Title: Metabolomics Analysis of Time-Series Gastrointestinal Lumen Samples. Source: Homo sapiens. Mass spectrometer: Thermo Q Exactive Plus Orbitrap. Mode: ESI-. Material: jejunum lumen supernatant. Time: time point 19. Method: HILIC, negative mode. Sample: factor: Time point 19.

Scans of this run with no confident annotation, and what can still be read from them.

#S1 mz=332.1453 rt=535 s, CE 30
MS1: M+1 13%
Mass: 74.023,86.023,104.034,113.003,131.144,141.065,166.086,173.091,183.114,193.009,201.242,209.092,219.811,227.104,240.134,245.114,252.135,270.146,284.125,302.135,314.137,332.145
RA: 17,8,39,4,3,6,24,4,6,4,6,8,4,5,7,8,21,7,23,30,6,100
label: C2H4NO2-,C3H4NO2-,C3H6NO3-,-,C8H19O-,C6H9N2O2-,C9H12NO2-,C7H13N2O3-,C9H15N2O2-,C4H5N2O7-,-,C10H13N2O3-,-,-,C11H18N3O3-,-,C12H18N3O3-,-,C12H18N3O5-,C12H20N3O6-,-,C13H22N3O7- (precursor)
What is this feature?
[M-H]- of C13H23N3O7; a weak lead is Val-Glu-Ser, CC(C)C(N)C(=O)NC(CCC(=O)O)C(=O)NC(CO)C(=O)O or something close to it. A better scan would help confirm this.
Ranked candidates for C13H23N3O7 [M-H]-: Val-Glu-Ser, CC(C)C(N)C(=O)NC(CCC(=O)O)C(=O)NC(CO)C(=O)O (66%); not listed (34%)

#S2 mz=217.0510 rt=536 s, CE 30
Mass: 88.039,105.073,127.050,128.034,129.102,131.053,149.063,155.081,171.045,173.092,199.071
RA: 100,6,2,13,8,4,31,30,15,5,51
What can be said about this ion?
No confident formula. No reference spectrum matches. The spectrum may be mixed.

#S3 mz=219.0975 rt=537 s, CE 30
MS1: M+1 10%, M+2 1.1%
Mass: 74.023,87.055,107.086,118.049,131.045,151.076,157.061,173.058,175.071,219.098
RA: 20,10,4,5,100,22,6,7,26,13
label: C2H4NO2-,C3H7N2O-,-,C4H8NO3-,C4H7N2O3-,-,C6H9N2O3-,-,C6H11N2O4-,C8H15N2O5- (precursor)
Which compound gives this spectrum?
[M-H]- of C8H16N2O5; a weak lead is threonyl-threonine, CC(O)C(N)C(=O)NC(C(=O)O)C(C)O or something close to it. Class: Carboxylic acids and derivatives.
Ranked candidates for C8H16N2O5 [M-H]-: threonyl-threonine, CC(O)C(N)C(=O)NC(C(=O)O)C(C)O (69%); not listed (31%)

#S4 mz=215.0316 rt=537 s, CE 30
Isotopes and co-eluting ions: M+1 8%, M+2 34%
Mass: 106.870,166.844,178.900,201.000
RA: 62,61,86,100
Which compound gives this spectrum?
Reads as inorganic or metal-containing ion.

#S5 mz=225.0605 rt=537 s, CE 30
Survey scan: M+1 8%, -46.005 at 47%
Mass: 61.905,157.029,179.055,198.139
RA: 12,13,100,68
label: -,-,C6H11O6-,-
Best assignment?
Tentative composition C7H13O8-.

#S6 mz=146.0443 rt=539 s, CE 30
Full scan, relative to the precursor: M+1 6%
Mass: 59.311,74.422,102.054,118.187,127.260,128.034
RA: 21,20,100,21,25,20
label: -,-,C4H8NO2-,-,-,C5H6NO3-
What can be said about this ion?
glutamic acid, NC(CCC(=O)O)C(=O)O; C5H9NO4, [M-H]-. No standard was run.
Ranked candidates for C5H9NO4 [M-H]-: glutamic acid, NC(CCC(=O)O)C(=O)O (96%); not listed (4%)

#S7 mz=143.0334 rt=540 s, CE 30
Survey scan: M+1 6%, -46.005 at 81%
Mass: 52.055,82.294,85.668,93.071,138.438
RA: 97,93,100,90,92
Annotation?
Composition C6H7O4-; not identified further. A better scan would help confirm this. Some main peaks are unassigned, so the spectrum may be mixed.

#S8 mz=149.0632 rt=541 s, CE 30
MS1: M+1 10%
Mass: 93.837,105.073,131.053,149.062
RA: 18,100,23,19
label: -,C5H13S-,C6H11OS-,C6H13O2S- (precursor)
Identity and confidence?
Tentative composition C6H13O2S-.

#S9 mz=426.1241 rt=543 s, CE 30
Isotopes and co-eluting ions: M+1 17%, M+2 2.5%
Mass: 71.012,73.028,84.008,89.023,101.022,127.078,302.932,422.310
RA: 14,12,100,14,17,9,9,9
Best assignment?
No confident formula. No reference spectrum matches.

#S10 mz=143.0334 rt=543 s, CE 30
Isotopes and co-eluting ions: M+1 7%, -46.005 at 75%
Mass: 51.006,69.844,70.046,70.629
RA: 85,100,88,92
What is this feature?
Composition C6H7O4-; not identified further. A better scan would help confirm this. Some main peaks are unassigned, so the spectrum may be mixed.

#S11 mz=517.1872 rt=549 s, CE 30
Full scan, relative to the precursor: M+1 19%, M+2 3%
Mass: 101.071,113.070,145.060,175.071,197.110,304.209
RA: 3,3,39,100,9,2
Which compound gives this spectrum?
Tentative formulas, best first: C17H34N4O12P- 0.12. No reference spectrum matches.

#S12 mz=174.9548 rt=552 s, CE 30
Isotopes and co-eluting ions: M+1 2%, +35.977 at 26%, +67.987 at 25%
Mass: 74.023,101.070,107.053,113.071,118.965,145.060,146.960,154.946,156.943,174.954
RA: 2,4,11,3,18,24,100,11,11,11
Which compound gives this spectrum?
Probably not a sample metabolite as such: calcium adduct ion, CaC3H3O6-. A better scan would help confirm this.

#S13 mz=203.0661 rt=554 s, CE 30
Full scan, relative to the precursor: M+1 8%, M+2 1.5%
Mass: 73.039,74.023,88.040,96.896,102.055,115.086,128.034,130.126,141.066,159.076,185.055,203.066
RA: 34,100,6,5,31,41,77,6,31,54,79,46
label: C2H5N2O-,C2H4NO2-,C3H6NO2-,-,C4H8NO2-,C5H11N2O-,C5H6NO3-,-,C6H9N2O2-,C6H11N2O3-,C7H9N2O4-,C7H11N2O5- (precursor)
What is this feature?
Likely glycyl-glutamate, NCC(=O)NC(CCC(=O)O)C(=O)O or a close isomer (C7H12N2O5, [M-H]-). Class: Carboxylic acids and derivatives.
Ranked candidates for C7H12N2O5 [M-H]-: glycyl-glutamate, NCC(=O)NC(CCC(=O)O)C(=O)O (77%); not listed (23%)

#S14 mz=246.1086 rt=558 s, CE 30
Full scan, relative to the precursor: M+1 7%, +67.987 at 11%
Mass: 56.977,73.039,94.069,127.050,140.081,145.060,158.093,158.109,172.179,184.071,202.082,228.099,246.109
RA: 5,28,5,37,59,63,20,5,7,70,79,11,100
label: -,C2H5N2O-,-,C5H7N2O2-,C6H10N3O-,C5H9N2O3-,-,-,-,C7H10N3O3-,C7H12N3O4-,-,C9H16N3O5- (precursor)
What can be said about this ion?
[M-H]- of C9H17N3O5; a weak lead is H-thr-gln-oh, CC(O)C(N)C(=O)NC(CCC(N)=O)C(=O)O or something close to it.
Ranked candidates for C9H17N3O5 [M-H]-: H-thr-gln-oh, CC(O)C(N)C(=O)NC(CCC(N)=O)C(=O)O (68%); Glutaminyl-threonine, CC(O)C(NC(=O)C(N)CCC(N)=O)C(=O)O (4%); not listed (28%)

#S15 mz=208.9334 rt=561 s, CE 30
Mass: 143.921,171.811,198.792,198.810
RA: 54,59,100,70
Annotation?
Reads as inorganic or metal-containing ion.

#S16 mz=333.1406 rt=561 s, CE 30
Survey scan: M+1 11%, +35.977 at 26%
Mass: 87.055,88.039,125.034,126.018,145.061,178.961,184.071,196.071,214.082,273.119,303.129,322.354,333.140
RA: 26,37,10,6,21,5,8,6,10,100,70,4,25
label: C3H7N2O-,C3H6NO2-,C5H5N2O2-,C5H4NO3-,C5H9N2O3-,-,C7H10N3O3-,C8H10N3O3-,-,C10H17N4O5-,C11H19N4O6-,-,C12H21N4O7- (precursor)
What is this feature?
Tentative composition C12H21N4O7-. Another ion of the same compound would help confirm this.

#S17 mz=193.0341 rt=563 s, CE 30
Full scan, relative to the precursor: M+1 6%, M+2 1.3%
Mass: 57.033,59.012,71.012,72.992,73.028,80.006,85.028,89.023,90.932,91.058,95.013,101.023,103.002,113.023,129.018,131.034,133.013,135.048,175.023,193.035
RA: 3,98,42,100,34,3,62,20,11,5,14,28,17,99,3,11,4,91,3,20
label: -,C2H3O2-,C3H3O2-,C2HO3-,C3H5O2-,-,C4H5O2-,C3H5O3-,-,-,C5H3O2-,C4H5O3-,C3H3O4-,C5H5O3-,-,C5H7O4-,-,-,-,C6H9O7- (precursor)
What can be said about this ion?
[M-H]- of C6H10O7; a weak lead is 2,3,4,5-tetrahydroxy-6-oxohexanoic acid, O=CC(O)C(O)C(O)C(O)C(=O)O or something close to it.
Ranked candidates for C6H10O7 [M-H]-: 2,3,4,5-tetrahydroxy-6-oxohexanoic acid, O=CC(O)C(O)C(O)C(O)C(=O)O (62%); Glucuronic acid, O=C(O)C1OC(O)C(O)C(O)C1O (15%); 2,3,4-trihydroxy-3-(hydroxymethyl)-5-oxopentanoic acid, O=CC(O)C(O)(CO)C(O)C(=O)O (4%); not listed (19%)

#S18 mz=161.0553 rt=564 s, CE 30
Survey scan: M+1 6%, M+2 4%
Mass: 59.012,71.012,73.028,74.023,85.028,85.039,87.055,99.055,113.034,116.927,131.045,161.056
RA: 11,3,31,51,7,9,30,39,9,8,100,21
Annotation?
Neutral losses: CH2O to 131.045, C2H2O3 to 87.055. No confident formula. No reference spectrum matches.

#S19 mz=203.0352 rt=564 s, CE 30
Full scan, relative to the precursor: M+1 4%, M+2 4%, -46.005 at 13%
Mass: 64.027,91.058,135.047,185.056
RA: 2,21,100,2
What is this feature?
Tentative formulas, best first: C8H11O4S- 0.40. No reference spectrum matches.

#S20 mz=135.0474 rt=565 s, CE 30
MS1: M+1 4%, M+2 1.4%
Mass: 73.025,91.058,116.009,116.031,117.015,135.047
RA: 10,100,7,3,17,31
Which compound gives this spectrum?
Neutral losses: CO2 to 91.058. Tentative formulas, best first: C5H11O2S- 0.12. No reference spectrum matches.

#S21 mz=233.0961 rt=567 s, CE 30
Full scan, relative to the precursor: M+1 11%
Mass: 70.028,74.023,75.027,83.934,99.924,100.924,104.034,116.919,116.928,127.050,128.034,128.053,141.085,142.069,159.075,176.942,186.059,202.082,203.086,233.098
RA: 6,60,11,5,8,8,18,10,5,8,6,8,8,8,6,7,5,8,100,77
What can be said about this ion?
Composition C8H14N3O5-; not identified further. What was isolated is the M+1 isotope of that ion.

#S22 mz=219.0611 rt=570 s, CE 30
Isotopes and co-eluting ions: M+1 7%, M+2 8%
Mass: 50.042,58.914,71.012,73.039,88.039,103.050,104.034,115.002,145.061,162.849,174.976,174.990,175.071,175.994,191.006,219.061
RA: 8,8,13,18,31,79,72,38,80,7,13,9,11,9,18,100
label: -,-,C3H3O2-,C2H5N2O-,C3H6NO2-,C3H7N2O2-,C3H6NO3-,C4H3O4-,C5H9N2O3-,-,-,-,C6H11N2O4-,-,-,C7H11N2O6- (precursor)
Annotation?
[M-H]- of C7H12N2O6; a weak lead is H-ser-asp-oh, NC(CO)C(=O)NC(CC(=O)O)C(=O)O or something close to it.
Ranked candidates for C7H12N2O6 [M-H]-: H-ser-asp-oh, NC(CO)C(=O)NC(CC(=O)O)C(=O)O (60%); not listed (40%)
